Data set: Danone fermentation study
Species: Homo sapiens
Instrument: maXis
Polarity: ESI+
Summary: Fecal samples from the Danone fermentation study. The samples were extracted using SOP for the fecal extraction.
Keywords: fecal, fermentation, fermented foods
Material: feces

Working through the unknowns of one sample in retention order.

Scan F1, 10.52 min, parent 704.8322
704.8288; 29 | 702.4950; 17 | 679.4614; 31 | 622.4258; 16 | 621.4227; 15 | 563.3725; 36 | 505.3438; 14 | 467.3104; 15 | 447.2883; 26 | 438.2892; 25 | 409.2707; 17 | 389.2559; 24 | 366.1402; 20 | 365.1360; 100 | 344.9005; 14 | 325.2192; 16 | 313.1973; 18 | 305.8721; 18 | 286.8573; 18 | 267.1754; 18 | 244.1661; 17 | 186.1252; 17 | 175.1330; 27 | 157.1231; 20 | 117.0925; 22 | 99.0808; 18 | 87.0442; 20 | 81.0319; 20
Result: Fragments with one fitting formula: 99.0808 C6H11O+, 87.0442 C4H7O2+.

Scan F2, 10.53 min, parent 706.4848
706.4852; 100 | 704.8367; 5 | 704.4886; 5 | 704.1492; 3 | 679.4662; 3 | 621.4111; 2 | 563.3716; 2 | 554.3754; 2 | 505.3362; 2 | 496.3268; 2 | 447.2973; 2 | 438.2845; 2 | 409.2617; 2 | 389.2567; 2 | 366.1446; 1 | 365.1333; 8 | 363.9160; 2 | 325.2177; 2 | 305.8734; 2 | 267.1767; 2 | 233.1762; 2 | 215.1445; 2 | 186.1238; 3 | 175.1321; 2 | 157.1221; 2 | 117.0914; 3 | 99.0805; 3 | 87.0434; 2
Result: Fragments with one fitting formula: 157.1221 C9H17O2+, 117.0914 C6H13O2+, 99.0805 C6H11O+, 87.0434 C4H7O2+.

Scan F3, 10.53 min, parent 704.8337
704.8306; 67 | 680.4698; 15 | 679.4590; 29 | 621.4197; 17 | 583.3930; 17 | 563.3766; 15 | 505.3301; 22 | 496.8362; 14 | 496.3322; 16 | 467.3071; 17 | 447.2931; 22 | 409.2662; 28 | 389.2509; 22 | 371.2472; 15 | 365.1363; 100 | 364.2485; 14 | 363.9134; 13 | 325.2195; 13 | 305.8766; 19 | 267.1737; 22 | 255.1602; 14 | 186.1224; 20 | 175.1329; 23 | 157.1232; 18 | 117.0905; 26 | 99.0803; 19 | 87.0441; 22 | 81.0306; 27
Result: Fragments with one fitting formula: 99.0803 C6H11O+, 87.0441 C4H7O2+.

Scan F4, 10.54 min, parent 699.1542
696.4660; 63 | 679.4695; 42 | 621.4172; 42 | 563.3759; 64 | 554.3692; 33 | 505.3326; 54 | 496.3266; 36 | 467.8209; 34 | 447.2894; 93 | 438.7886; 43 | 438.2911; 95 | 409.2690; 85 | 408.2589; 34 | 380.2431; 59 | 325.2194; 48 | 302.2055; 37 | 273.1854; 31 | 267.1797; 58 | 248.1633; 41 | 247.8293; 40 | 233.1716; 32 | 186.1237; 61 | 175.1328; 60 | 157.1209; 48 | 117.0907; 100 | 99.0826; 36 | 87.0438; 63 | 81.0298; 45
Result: Fragments with one fitting formula: 87.0438 C4H7O2+.

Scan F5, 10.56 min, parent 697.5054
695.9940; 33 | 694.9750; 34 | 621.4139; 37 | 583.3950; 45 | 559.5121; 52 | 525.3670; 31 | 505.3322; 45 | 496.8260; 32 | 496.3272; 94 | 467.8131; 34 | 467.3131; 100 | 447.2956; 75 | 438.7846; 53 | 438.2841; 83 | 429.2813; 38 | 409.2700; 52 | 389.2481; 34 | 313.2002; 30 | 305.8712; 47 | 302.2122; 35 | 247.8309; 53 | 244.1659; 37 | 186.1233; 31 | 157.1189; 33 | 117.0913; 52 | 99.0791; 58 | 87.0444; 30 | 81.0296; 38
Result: Fragments with one fitting formula: 117.0913 C6H13O2+, 87.0444 C4H7O2+.

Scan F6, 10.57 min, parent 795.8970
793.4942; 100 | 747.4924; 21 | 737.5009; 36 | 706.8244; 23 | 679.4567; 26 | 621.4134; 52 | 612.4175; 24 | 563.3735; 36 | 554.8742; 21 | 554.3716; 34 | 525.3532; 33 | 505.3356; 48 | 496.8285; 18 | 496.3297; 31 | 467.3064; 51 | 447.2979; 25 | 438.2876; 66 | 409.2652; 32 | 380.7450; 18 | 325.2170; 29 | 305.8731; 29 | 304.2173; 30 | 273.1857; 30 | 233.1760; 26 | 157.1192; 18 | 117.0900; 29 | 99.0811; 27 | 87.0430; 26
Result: Fragments with one fitting formula: 99.0811 C6H11O+.

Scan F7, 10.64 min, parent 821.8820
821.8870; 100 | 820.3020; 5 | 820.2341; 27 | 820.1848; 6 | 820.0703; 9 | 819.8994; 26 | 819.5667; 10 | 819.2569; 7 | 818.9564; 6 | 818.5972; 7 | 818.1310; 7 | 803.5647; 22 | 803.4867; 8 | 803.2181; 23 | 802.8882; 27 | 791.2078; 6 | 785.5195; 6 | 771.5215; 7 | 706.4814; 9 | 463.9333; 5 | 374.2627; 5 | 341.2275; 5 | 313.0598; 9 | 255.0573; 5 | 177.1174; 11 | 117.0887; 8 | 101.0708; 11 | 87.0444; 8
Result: Fragments with one fitting formula: 101.0708 C4H9N2O+, 87.0444 C4H7O2+.

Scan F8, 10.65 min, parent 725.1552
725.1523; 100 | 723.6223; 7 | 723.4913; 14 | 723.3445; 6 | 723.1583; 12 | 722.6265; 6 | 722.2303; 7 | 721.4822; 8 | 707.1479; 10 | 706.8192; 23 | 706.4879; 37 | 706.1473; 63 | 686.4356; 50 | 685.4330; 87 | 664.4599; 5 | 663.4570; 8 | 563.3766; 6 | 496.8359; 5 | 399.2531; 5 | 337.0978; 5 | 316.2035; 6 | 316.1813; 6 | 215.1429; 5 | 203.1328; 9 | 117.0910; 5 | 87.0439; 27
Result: Fragments with one fitting formula: 117.0910 C6H13O2+, 87.0439 C4H7O2+.
